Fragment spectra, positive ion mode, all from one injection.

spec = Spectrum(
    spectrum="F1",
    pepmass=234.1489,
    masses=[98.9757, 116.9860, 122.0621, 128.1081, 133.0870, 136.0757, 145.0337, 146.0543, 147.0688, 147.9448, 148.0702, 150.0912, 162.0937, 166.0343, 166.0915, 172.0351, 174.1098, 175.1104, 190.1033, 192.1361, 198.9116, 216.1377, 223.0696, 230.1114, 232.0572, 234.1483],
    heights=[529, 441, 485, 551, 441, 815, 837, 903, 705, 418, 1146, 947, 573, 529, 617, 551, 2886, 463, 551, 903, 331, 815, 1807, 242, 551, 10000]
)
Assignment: Tentative composition C14H20NO2+. Observed at 207 s.

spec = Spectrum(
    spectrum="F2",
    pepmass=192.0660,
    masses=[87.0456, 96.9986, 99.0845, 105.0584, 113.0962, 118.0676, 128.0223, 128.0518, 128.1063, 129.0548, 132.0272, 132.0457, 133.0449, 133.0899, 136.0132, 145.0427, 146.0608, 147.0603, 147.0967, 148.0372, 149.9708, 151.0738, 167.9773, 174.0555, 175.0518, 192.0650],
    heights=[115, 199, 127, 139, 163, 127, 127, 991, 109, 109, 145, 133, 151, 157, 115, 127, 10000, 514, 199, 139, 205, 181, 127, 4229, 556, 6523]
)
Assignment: [M+H]+ of C10H9NO3; best candidate, uncertain: (2-oxo-2,3-dihydro-1H-indol-3-yl)acetic acid, O=C(O)CC1C(O)=Nc2ccccc21. A better scan would help confirm this. Observed at 208 s.
Possible structures for C10H9NO3 [M+H]+ (probability): (2-oxo-2,3-dihydro-1H-indol-3-yl)acetic acid, O=C(O)CC1C(O)=Nc2ccccc21, p=0.55; 5-hydroxyindole-3-acetic acid, O=C(O)Cc1c[nH]c2ccc(O)cc12, p=0.04; other, p=0.41
Peak assignments: 192.0650 C10H10NO3+ precursor; 174.0555 C10H8NO2+; 146.0608 C9H8NO+

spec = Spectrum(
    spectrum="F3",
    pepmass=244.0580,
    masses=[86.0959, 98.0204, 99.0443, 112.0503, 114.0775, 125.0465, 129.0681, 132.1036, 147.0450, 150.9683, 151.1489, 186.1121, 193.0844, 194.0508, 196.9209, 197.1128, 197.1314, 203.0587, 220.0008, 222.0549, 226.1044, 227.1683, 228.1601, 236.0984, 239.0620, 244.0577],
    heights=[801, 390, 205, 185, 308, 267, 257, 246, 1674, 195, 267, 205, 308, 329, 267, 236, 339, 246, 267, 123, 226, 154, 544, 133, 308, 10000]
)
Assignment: No formula scored well. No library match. Observed at 201 s.

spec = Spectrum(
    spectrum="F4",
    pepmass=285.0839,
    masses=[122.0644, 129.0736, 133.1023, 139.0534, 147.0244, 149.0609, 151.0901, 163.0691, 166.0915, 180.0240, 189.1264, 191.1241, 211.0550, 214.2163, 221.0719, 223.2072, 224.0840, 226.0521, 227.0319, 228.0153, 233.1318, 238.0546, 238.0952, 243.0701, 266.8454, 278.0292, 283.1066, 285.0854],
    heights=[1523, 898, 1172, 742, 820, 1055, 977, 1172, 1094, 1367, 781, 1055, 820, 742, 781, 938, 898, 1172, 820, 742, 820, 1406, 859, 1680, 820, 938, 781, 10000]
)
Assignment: Tentative composition C13H14N2NaO4+. Another ion of the same compound would help confirm this. Observed at 204 s.

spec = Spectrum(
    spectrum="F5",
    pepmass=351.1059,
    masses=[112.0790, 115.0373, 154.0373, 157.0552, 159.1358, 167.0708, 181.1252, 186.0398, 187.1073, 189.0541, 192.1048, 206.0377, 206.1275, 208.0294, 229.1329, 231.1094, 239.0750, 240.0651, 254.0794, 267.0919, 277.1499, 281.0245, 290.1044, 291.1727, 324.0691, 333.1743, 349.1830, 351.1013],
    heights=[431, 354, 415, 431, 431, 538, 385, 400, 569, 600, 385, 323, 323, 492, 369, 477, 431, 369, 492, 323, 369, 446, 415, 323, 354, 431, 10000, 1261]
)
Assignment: Tentative composition C15H20NaO8+. A better scan would help confirm this. Some main peaks are unassigned, so the spectrum may be mixed. Observed at 207 s.

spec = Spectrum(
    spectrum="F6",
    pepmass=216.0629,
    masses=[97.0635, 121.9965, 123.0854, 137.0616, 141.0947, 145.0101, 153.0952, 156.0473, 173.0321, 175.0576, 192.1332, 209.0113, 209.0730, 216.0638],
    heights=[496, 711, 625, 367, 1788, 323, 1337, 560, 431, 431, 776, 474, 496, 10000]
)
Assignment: Tentative composition C10H11NNaO3+. Observed at 190 s.

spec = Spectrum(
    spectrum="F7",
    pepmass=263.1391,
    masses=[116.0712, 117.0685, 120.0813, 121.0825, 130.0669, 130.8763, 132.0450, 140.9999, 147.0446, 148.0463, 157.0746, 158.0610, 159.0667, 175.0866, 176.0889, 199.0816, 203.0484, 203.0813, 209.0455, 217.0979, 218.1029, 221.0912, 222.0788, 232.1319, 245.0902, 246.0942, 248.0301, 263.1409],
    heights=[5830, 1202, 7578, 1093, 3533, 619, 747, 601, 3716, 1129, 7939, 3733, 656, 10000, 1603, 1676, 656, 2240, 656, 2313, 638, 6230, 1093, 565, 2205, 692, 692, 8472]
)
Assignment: Tentative composition C14H19N2O3+. Observed at 201 s.
Peak assignments: 263.1409 C14H19N2O3+ precursor; 221.0912 C11H13N2O3+; 217.0979 C12H13N2O2+; 203.0813 C11H11N2O2+; 175.0866 C10H11N2O+; 158.0610 C10H8NO+; 147.0446 C9H7O2+; 132.0450 C8H6NO+; 120.0813 C8H10N+; 116.0712 C5H10NO2+

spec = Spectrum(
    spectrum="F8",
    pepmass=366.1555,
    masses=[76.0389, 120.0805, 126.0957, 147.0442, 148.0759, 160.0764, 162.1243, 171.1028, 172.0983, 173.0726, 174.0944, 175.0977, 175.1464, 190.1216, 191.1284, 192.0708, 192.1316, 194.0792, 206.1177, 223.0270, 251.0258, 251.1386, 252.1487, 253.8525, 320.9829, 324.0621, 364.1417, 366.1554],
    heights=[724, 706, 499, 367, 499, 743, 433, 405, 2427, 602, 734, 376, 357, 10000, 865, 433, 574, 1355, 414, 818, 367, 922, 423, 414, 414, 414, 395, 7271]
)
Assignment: Likely formula C18H23NO7 ([M+H]+, ion C18H24NO7+). Observed at 195 s.
Peak assignments: 366.1554 C18H24NO7+ precursor; 206.1177 C12H16NO2+; 191.1284 C9H19O4+; 190.1216 C12H16NO+; 172.0983 C8H14NO3+; 171.1028 C9H15O3+; 160.0764 C10H10NO+; 148.0759 C9H10NO+; 120.0805 C8H10N+; 76.0389 C2H6NO2+

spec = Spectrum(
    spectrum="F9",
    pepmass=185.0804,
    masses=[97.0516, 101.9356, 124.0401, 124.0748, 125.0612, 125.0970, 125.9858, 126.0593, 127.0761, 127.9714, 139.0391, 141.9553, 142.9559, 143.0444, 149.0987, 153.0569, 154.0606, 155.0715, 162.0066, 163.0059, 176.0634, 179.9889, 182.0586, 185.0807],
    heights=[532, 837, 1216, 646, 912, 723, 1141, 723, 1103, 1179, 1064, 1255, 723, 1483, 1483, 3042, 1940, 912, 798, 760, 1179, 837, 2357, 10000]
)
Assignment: Tentative composition C9H13O4+. This spectrum alone may not be enough to confirm it. Observed at 201 s.

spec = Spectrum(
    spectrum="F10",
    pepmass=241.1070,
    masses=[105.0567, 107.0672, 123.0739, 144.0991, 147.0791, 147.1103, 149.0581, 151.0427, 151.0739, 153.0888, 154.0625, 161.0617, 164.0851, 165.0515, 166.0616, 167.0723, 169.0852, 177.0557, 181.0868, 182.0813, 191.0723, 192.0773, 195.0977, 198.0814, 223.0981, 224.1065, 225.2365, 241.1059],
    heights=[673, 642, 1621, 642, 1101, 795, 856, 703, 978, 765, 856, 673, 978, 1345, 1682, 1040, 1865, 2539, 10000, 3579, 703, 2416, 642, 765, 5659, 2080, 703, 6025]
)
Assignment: Likely formula C12H16O5 ([M+H]+, ion C12H17O5+). Observed at 188 s.
Peak assignments: 241.1059 C12H17O5+ precursor; 223.0981 C12H15O4+; 192.0773 C11H12O3+•; 181.0868 C10H13O3+; 177.0557 C10H9O3+; 169.0852 C9H13O3+; 166.0616 C9H10O3+•

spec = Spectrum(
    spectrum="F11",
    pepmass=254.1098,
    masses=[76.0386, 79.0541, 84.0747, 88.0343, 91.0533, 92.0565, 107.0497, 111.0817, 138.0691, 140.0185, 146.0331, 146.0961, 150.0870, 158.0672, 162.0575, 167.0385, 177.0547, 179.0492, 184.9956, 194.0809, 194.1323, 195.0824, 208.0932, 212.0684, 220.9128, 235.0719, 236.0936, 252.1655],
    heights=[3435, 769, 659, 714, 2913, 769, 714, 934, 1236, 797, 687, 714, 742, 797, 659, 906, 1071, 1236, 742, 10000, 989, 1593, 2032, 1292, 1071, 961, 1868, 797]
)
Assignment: No formula scored well. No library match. Observed at 192 s.

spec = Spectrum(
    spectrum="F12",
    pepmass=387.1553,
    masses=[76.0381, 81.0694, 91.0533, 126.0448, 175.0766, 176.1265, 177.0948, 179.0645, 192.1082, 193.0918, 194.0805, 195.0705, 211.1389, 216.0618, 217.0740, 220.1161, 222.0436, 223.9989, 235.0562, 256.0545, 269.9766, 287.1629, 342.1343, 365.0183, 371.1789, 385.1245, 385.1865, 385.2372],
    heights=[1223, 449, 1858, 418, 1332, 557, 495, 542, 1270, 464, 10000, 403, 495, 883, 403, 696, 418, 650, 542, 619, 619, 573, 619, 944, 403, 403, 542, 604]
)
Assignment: Ion formula C20H23N2O6+; adduct and structure open. A better scan would help confirm this. Observed at 191 s.
Peak assignments: 342.1343 C19H20NO5+; 287.1629 C18H23O3+; 194.0805 C10H12NO3+; 175.0766 C11H11O2+; 91.0533 C7H7+; 81.0694 C6H9+

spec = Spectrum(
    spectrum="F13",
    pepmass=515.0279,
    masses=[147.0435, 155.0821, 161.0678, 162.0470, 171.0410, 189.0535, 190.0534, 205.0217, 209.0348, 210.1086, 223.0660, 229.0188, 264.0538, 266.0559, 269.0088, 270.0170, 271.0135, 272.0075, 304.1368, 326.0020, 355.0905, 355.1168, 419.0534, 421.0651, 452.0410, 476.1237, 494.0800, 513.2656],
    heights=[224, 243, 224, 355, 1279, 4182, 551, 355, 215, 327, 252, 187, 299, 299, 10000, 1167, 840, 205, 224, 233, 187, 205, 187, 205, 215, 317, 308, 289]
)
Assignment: Tentative composition C18H20NaO12S2+. Another ion of the same compound would help confirm this. Observed at 186 s.
Peak assignments: 171.0410 C9H8NaO2+

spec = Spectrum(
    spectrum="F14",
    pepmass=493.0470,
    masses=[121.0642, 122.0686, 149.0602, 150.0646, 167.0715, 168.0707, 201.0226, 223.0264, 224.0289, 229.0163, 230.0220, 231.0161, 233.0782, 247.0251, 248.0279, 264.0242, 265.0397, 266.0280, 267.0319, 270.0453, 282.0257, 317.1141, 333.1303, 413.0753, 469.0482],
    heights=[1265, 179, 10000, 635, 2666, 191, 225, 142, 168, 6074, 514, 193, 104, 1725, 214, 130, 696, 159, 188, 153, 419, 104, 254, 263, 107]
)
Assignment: Tentative composition C18H21O12S2+. Observed at 185 s.
Peak assignments: 229.0163 C9H9O5S+; 167.0715 C9H11O3+; 149.0602 C9H9O2+; 121.0642 C8H9O+

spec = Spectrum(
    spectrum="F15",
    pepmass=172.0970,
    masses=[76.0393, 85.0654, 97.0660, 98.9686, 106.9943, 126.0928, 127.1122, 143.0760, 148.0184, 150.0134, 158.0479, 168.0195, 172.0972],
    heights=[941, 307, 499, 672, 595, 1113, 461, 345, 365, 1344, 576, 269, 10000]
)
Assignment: Likely formula C8H13NO3 ([M+H]+, ion C8H14NO3+). Observed at 191 s.

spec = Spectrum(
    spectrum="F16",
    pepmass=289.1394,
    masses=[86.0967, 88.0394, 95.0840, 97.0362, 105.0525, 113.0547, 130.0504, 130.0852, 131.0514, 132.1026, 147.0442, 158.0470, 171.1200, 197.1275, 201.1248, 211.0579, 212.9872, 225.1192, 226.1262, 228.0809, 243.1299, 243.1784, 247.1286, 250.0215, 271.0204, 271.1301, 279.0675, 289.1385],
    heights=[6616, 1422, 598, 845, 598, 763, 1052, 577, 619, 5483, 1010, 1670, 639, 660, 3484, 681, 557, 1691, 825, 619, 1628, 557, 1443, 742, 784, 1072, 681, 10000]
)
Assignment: Likely formula C12H20N2O6 ([M+H]+, ion C12H21N2O6+). Likely class: Carboxylic acids and derivatives. Observed at 203 s.
Peak assignments: 289.1385 C12H21N2O6+ precursor; 271.1301 C12H19N2O5+; 247.1286 C10H19N2O5+; 201.1248 C9H17N2O3+; 197.1275 C10H17N2O2+; 158.0470 C9H6N2O+•; 147.0442 C9H7O2+; 132.1026 C6H14NO2+; 130.0852 C6H12NO2+; 130.0504 C5H8NO3+; 88.0394 C3H6NO2+; 86.0967 C5H12N+

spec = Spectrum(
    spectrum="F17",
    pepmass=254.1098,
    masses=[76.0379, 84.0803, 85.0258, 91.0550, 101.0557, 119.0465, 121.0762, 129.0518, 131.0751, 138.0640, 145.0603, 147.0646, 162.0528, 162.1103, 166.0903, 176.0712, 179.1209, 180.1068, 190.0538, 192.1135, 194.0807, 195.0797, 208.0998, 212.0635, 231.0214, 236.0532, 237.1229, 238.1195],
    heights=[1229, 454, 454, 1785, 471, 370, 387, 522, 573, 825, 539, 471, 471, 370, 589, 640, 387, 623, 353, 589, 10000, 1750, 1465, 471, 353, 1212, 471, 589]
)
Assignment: No formula scored well. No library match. Observed at 191 s.

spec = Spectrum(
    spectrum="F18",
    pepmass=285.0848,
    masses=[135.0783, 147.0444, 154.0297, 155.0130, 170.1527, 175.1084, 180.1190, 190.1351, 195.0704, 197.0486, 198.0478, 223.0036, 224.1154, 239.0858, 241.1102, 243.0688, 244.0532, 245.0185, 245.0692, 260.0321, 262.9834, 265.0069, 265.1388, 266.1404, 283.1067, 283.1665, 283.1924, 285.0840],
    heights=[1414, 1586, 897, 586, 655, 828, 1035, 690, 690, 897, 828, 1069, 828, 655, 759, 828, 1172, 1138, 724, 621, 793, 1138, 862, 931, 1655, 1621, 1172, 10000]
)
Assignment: Tentative composition C13H14N2NaO4+. Another ion of the same compound would help confirm this. Observed at 203 s.

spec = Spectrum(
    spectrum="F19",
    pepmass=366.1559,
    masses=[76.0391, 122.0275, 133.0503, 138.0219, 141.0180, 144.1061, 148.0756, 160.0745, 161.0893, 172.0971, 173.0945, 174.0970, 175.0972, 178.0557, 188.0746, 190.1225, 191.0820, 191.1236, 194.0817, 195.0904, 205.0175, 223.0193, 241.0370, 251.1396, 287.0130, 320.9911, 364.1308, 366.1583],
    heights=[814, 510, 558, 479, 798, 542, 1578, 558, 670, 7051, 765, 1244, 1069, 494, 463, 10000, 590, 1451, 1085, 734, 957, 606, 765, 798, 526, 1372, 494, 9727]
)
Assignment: Tentative composition C18H24NO7+. Observed at 194 s.
Peak assignments: 366.1583 C18H24NO7+ precursor; 194.0817 C10H12NO3+; 190.1225 C12H16NO+; 175.0972 C8H15O4+; 172.0971 C8H14NO3+; 148.0756 C9H10NO+; 141.0180 C6H5O4+; 133.0503 C5H9O4+; 76.0391 C2H6NO2+

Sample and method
Organism or sample type: Mus musculus
Mass spectrometer: maXis
Study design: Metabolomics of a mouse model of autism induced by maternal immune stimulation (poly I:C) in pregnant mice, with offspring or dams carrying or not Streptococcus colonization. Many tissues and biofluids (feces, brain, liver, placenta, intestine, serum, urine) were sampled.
Treatment: poly I:C, Streptococcus
Material: urine
Project: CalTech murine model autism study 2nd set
